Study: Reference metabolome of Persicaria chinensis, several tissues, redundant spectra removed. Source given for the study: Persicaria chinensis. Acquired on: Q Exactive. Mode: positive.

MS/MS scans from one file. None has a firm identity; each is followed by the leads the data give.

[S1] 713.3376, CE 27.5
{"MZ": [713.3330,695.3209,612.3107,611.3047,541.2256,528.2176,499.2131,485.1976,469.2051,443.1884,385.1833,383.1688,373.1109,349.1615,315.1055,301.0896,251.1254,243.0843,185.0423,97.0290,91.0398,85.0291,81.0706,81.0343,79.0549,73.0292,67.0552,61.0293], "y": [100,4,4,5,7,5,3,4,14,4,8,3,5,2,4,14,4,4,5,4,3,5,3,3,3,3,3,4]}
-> Ion formula probably C33H54NaO15+. Estimated probability 0.63.
Peaks: 713.3330: C33H54NaO15+ (precursor) | 612.3107: C29H49NaO12+• | 611.3047: C29H48NaO12+ | 541.2256: C24H38NaO12+ | 528.2176: C23H37NaO12+• | 469.2051: C21H34NaO10+ | 443.1884: C19H32NaO10+ | 385.1833: C17H30NaO8+ | 383.1688: C17H28NaO8+ | 373.1109: C14H22NaO10+ | 315.1055: C12H20NaO8+ | 301.0896: C11H18NaO8+ | 251.1254: C12H20NaO4+ | 243.0843: C9H16NaO6+ | 185.0423: C6H10NaO5+ | 97.0290: C5H5O2+ | 91.0398: C3H7O3+ | 85.0291: C4H5O2+ | 81.0706: C6H9+ | 81.0343: C5H5O+ | 79.0549: C6H7+ | 73.0292: C3H5O2+ | 67.0552: C5H7+ | 61.0293: C2H5O2+

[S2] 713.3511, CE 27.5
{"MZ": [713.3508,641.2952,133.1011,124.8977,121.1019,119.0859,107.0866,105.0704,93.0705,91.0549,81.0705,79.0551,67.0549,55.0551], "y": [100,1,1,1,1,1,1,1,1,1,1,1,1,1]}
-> Likely formula C37H54O12 ([M+Na]+, ion C37H54NaO12+). Estimated probability 0.79.
Peaks: 713.3508: C37H54NaO12+ (precursor) | 133.1011: C10H13+ | 121.1019: C9H13+ | 119.0859: C9H11+ | 107.0866: C8H11+ | 105.0704: C8H9+ | 93.0705: C7H9+ | 91.0549: C7H7+ | 81.0705: C6H9+ | 79.0551: C6H7+ | 67.0549: C5H7+ | 55.0551: C4H7+

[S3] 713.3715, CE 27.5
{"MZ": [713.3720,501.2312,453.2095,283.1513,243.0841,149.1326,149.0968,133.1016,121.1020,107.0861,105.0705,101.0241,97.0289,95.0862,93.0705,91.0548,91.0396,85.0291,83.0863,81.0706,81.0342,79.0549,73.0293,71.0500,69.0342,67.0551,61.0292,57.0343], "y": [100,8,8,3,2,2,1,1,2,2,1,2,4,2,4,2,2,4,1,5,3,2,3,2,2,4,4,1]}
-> Ion formula probably C34H58NaO14+. Estimated probability 0.63.
Peaks: 713.3720: C34H58NaO14+ (precursor) | 501.2312: C22H38NaO11+ | 453.2095: C21H34NaO9+ | 283.1513: C13H24NaO5+ | 243.0841: C9H16NaO6+ | 149.1326: C11H17+ | 149.0968: C10H13O+ | 133.1016: C10H13+ | 121.1020: C9H13+ | 107.0861: C8H11+ | 105.0705: C8H9+ | 101.0241: C4H5O3+ | 97.0289: C5H5O2+ | 95.0862: C7H11+ | 93.0705: C7H9+ | 91.0548: C7H7+ | 91.0396: C3H7O3+ | 85.0291: C4H5O2+ | 83.0863: C6H11+ | 81.0706: C6H9+ | 81.0342: C5H5O+ | 79.0549: C6H7+ | 73.0293: C3H5O2+ | 71.0500: C4H7O+ | 69.0342: C4H5O+ | 67.0551: C5H7+ | 61.0292: C2H5O2+ | 57.0343: C3H5O+

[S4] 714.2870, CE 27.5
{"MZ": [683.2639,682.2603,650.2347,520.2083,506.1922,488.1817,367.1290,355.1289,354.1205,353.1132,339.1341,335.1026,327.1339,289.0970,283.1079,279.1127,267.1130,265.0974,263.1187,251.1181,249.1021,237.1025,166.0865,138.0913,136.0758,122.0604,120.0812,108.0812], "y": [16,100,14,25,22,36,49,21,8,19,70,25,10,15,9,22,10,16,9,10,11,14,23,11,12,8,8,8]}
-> Likely formula C35H43N3O13 ([M+H]+, ion C35H44N3O13+). Estimated probability 0.81.
Peaks: 682.2603: C34H40N3O12+ (CH4O lost) | 650.2347: C33H36N3O11+ (C2H8O2 lost) | 520.2083: C28H30N3O7+ | 506.1922: C27H28N3O7+ | 488.1817: C27H26N3O6+ | 367.1290: C20H19N2O5+ | 355.1289: C19H19N2O5+ | 353.1132: C19H17N2O5+ | 339.1341: C19H19N2O4+ | 335.1026: C19H15N2O4+ | 327.1339: C18H19N2O4+ | 289.0970: C18H13N2O2+ | 283.1079: C16H15N2O3+ | 279.1127: C17H15N2O2+ | 267.1130: C16H15N2O2+ | 265.0974: C16H13N2O2+ | 263.1187: C17H15N2O+ | 251.1181: C16H15N2O+ | 249.1021: C16H13N2O+ | 237.1025: C15H13N2O+ | 166.0865: C9H12NO2+ | 138.0913: C8H12NO+ | 136.0758: C8H10NO+ | 122.0604: C7H8NO+ | 120.0812: C8H10N+ | 108.0812: C7H10N+

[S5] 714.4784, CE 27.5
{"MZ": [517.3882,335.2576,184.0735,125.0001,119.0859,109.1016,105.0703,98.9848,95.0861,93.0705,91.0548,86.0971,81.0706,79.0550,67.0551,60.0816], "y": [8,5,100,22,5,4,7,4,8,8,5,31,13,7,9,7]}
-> Fragments with one fitting formula: 105.0703 C8H9+, 95.0861 C7H11+, 91.0548 C7H7+.

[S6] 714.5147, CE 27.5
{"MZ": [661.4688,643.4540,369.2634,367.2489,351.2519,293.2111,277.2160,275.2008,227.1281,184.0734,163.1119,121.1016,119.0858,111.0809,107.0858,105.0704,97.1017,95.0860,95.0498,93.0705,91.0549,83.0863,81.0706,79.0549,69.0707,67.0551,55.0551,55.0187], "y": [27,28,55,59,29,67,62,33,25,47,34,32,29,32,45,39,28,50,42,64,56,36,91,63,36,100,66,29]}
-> Fragments with one fitting formula: 163.1119 C11H15O+, 121.1016 C9H13+, 119.0858 C9H11+, 111.0809 C7H11O+, 107.0858 C8H11+, 105.0704 C8H9+, 97.1017 C7H13+, 95.0860 C7H11+, 95.0498 C6H7O+, 93.0705 C7H9+, 91.0549 C7H7+. Possible markers: 91.0549 (benzyl or tropylium).

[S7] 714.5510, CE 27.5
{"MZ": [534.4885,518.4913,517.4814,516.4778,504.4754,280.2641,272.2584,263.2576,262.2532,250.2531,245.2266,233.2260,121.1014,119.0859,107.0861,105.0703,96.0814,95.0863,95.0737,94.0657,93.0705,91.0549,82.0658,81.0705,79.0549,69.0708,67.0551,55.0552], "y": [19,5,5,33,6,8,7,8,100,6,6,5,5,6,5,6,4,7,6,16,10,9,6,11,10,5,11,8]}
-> A weak lead: HexCer 34:2;O3, C40H75NO9, [M+H]+. Estimated probability 0.61.
Peaks: 534.4885: C34H64NO3+ | 516.4778: C34H62NO2+ | 280.2641: C18H34NO+ | 272.2584: C16H34NO2+ | 262.2532: C18H32N+ | 250.2531: C17H32N+ | 245.2266: C18H29+ | 233.2260: C17H29+ | 121.1014: C9H13+ | 119.0859: C9H11+ | 107.0861: C8H11+ | 105.0703: C8H9+ | 96.0814: C6H10N+ | 95.0863: C7H11+ | 94.0657: C6H8N+ | 93.0705: C7H9+ | 91.0549: C7H7+ | 82.0658: C5H8N+ | 81.0705: C6H9+ | 79.0549: C6H7+ | 69.0708: C5H9+ | 67.0551: C5H7+ | 55.0552: C4H7+

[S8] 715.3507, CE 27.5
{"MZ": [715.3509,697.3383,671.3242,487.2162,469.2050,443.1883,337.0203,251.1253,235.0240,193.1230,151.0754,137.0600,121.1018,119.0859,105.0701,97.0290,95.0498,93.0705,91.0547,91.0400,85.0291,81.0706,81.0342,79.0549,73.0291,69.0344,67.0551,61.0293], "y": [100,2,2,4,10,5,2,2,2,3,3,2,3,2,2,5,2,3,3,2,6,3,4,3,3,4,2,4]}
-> Ion formula probably C33H56NaO15+. Estimated probability 0.59.
Peaks: 715.3509: C33H56NaO15+ (precursor) | 671.3242: C31H52NaO14+ (C2H4O lost) | 487.2162: C21H36NaO11+ | 469.2050: C21H34NaO10+ | 443.1883: C19H32NaO10+ | 337.0203: C14H9O10+ | 251.1253: C12H20NaO4+ | 235.0240: C11H7O6+ | 193.1230: C12H17O2+ | 151.0754: C9H11O2+ | 137.0600: C8H9O2+ | 121.1018: C9H13+ | 119.0859: C9H11+ | 105.0701: C8H9+ | 97.0290: C5H5O2+ | 95.0498: C6H7O+ | 93.0705: C7H9+ | 91.0547: C7H7+ | 91.0400: C3H7O3+ | 85.0291: C4H5O2+ | 81.0706: C6H9+ | 81.0342: C5H5O+ | 79.0549: C6H7+ | 73.0291: C3H5O2+ | 69.0344: C4H5O+ | 67.0551: C5H7+ | 61.0293: C2H5O2+

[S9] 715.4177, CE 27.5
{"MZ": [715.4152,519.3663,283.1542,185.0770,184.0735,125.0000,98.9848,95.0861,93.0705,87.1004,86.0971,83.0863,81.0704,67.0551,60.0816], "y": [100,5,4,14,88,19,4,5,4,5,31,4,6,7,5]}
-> Fragments with one fitting formula: 95.0861 C7H11+, 81.0704 C6H9+.

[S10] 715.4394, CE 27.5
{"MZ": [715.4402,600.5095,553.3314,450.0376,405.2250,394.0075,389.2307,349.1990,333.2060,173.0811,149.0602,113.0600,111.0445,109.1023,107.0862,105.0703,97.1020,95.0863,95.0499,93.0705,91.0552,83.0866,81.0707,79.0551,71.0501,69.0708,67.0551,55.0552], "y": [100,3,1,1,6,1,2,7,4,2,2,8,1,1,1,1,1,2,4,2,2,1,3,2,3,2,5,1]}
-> Fragments with one fitting formula: 173.0811 C8H13O4+, 113.0600 C6H9O2+, 111.0445 C6H7O2+, 107.0862 C8H11+, 105.0703 C8H9+.

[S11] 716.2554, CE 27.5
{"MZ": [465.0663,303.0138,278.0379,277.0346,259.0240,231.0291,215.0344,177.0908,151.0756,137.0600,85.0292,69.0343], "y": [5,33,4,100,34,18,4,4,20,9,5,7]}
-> Ranked ion formulas (unconfirmed): C35H42NO15+, score 0.73. If C35H42NO15+: main product ions: 465.0663 C20H17O13+, 277.0346 C13H9O7+, 259.0240 C13H7O6+, 231.0291 C12H7O5+, 215.0344 C12H7O4+, 177.0908 C11H13O2+, 151.0756 C9H11O2+, 137.0600 C8H9O2+, 85.0292 C4H5O2+, 69.0343 C4H5O+.

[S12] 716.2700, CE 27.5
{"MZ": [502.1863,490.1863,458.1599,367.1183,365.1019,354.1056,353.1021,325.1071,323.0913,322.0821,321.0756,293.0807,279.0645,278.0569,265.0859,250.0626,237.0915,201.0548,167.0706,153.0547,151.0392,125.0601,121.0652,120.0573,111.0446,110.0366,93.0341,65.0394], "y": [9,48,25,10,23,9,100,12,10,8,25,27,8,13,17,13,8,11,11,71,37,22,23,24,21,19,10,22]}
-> Fragments with one fitting formula: 167.0706 C9H11O3+, 153.0547 C8H9O3+, 125.0601 C7H9O2+, 121.0652 C8H9O+, 111.0446 C6H7O2+, 93.0341 C6H5O+. Ranked ion formulas (unconfirmed): C39H42NO12+, score 0.43.

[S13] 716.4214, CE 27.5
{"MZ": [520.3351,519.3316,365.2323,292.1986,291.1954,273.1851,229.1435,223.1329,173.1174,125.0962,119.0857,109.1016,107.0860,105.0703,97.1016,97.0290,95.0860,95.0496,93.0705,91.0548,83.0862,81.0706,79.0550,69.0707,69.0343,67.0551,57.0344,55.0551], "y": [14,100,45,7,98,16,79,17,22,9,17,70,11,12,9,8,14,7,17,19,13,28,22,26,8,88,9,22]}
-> Ion formula probably C36H62NO13+. Estimated probability 0.63.
Peaks: 519.3316: C30H47O7+ | 365.2323: C21H33O5+ | 291.1954: C18H27O3+ | 273.1851: C18H25O2+ | 229.1435: C12H21O4+ | 223.1329: C13H19O3+ | 173.1174: C9H17O3+ | 125.0962: C8H13O+ | 119.0857: C9H11+ | 109.1016: C8H13+ | 107.0860: C8H11+ | 105.0703: C8H9+ | 97.1016: C7H13+ | 97.0290: C5H5O2+ | 95.0860: C7H11+ | 95.0496: C6H7O+ | 93.0705: C7H9+ | 91.0548: C7H7+ | 83.0862: C6H11+ | 81.0706: C6H9+ | 79.0550: C6H7+ | 69.0707: C5H9+ | 69.0343: C4H5O+ | 67.0551: C5H7+ | 57.0344: C3H5O+ | 55.0551: C4H7+

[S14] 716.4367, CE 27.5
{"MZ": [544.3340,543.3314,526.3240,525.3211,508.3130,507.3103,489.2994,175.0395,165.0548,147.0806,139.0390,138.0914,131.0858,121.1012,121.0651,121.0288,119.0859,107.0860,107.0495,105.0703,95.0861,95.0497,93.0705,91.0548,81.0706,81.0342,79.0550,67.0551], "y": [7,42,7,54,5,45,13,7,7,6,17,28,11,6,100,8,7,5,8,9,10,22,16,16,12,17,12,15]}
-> Fragments with one fitting formula: 139.0390 C7H7O3+, 138.0914 C8H12NO+, 131.0858 C10H11+, 121.1012 C9H13+, 121.0651 C8H9O+, 119.0859 C9H11+, 107.0860 C8H11+, 107.0495 C7H7O+, 105.0703 C8H9+, 95.0861 C7H11+, 95.0497 C6H7O+, 93.0705 C7H9+, 91.0548 C7H7+. Possible markers: 91.0548 (benzyl or tropylium).

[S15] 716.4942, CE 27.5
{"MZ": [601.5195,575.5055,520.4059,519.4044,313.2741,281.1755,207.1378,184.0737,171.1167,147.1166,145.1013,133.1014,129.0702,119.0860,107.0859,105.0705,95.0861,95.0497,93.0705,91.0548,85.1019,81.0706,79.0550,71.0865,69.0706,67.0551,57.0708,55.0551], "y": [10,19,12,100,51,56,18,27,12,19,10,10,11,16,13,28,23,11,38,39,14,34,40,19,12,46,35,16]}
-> Ion formula probably C38H70NO11+. This spectrum alone may not be enough to confirm it. Estimated probability 0.57.
Peaks: 575.5055: C37H67O4+ | 519.4044: C32H55O5+ | 313.2741: C19H37O3+ | 281.1755: C16H25O4+ | 207.1378: C13H19O2+ | 184.0737: C9H12O4+• | 171.1167: C13H15+ | 147.1166: C11H15+ | 145.1013: C11H13+ | 133.1014: C10H13+ | 129.0702: C10H9+ | 119.0860: C9H11+ | 107.0859: C8H11+ | 105.0705: C8H9+ | 95.0861: C7H11+ | 95.0497: C6H7O+ | 93.0705: C7H9+ | 91.0548: C7H7+ | 85.1019: C6H13+ | 81.0706: C6H9+ | 79.0550: C6H7+ | 71.0865: C5H11+ | 69.0706: C5H9+ | 67.0551: C5H7+ | 57.0708: C4H9+ | 55.0551: C4H7+

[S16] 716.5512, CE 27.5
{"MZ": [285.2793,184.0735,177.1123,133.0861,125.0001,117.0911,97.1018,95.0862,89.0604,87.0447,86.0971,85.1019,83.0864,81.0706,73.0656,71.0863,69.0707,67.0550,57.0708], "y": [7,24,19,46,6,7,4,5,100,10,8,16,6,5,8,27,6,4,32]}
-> [M+NH4]+ of C36H74O12; a weak lead is CCCCCCCCCCCCCCOCCOCCOCCOCCOCCOCCOCCOCCOCCOCCOCCO or something close to it. Likely class: Organooxygen compounds. Estimated probability 0.54.
Candidates for C36H74O12 [M+NH4]+, with the chance of each: CCCCCCCCCCCCCCOCCOCCOCCOCCOCCOCCOCCOCCOCCOCCOCCO, p=54% | none of these, p=46%
Peaks: 285.2793: C18H37O2+ | 184.0735: C9H12O4+• | 177.1123: C8H17O4+ | 133.0861: C6H13O3+ | 117.0911: C6H13O2+ | 97.1018: C7H13+ | 95.0862: C7H11+ | 89.0604: C4H9O2+ | 87.0447: C4H7O2+ | 85.1019: C6H13+ | 83.0864: C6H11+ | 81.0706: C6H9+ | 73.0656: C4H9O+ | 71.0863: C5H11+ | 69.0707: C5H9+ | 67.0550: C5H7+ | 57.0708: C4H9+

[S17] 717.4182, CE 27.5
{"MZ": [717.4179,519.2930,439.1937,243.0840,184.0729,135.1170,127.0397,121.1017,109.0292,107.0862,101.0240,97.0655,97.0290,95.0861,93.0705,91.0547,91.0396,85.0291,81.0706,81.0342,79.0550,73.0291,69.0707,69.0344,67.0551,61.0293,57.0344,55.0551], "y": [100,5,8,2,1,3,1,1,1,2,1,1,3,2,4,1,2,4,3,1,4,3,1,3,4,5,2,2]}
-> Likely formula C38H62O11 ([M+Na]+, ion C38H62NaO11+). Estimated probability 0.75.
Peaks: 717.4179: C38H62NaO11+ (precursor) | 519.2930: C27H44NaO8+ | 439.1937: C20H32NaO9+ | 243.0840: C9H16NaO6+ | 184.0729: C9H12O4+• | 135.1170: C10H15+ | 127.0397: C6H7O3+ | 121.1017: C9H13+ | 109.0292: C6H5O2+ | 107.0862: C8H11+ | 101.0240: C4H5O3+ | 97.0655: C6H9O+ | 97.0290: C5H5O2+ | 95.0861: C7H11+ | 93.0705: C7H9+ | 91.0547: C7H7+ | 91.0396: C3H7O3+ | 85.0291: C4H5O2+ | 81.0706: C6H9+ | 81.0342: C5H5O+ | 79.0550: C6H7+ | 73.0291: C3H5O2+ | 69.0707: C5H9+ | 69.0344: C4H5O+ | 67.0551: C5H7+ | 61.0293: C2H5O2+ | 57.0344: C3H5O+ | 55.0551: C4H7+

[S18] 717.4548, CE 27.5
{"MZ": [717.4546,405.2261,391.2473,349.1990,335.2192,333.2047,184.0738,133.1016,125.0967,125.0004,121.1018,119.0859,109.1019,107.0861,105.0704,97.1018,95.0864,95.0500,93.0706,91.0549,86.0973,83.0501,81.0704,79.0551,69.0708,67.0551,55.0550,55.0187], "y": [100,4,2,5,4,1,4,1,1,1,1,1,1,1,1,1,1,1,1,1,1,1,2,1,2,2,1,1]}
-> Fragments with one fitting formula: 133.1016 C10H13+, 125.0967 C8H13O+, 121.1018 C9H13+, 119.0859 C9H11+, 107.0861 C8H11+, 105.0704 C8H9+, 97.1018 C7H13+, 81.0704 C6H9+.

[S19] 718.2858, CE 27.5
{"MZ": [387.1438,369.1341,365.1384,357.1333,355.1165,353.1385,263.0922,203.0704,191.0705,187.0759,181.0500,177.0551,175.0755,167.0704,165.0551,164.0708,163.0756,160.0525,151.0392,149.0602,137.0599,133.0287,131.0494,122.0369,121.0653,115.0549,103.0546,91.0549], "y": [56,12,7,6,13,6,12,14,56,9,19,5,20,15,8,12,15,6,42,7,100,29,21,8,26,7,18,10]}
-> Likely formula C39H40O12 ([M+NH4]+, ion C39H44NO12+). Estimated probability 0.78.
Peaks: 387.1438: C21H23O7+ | 369.1341: C21H21O6+ | 365.1384: C22H21O5+ | 357.1333: C20H21O6+ | 353.1385: C21H21O5+ | 263.0922: C14H15O5+ | 203.0704: C12H11O3+ | 191.0705: C11H11O3+ | 187.0759: C12H11O2+ | 181.0500: C9H9O4+ | 177.0551: C10H9O3+ | 175.0755: C11H11O2+ | 167.0704: C9H11O3+ | 165.0551: C9H9O3+ | 164.0708: C9H10NO2+ | 163.0756: C10H11O2+ | 151.0392: C8H7O3+ | 149.0602: C9H9O2+ | 137.0599: C8H9O2+ | 133.0287: C8H5O2+ | 131.0494: C9H7O+ | 121.0653: C8H9O+ | 115.0549: C9H7+ | 103.0546: C8H7+ | 91.0549: C7H7+
